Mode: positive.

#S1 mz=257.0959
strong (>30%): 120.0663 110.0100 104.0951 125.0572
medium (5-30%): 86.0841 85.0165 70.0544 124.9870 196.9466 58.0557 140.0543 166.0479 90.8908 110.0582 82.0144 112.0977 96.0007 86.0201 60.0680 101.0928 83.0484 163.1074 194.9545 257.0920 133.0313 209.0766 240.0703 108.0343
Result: Ranked ion formulas (unconfirmed): C11H17N2O3S+ (score 0.14, explains 40%).

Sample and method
Species: Homo sapiens
MS platform: 6545 Q-TOF LC/MS
Data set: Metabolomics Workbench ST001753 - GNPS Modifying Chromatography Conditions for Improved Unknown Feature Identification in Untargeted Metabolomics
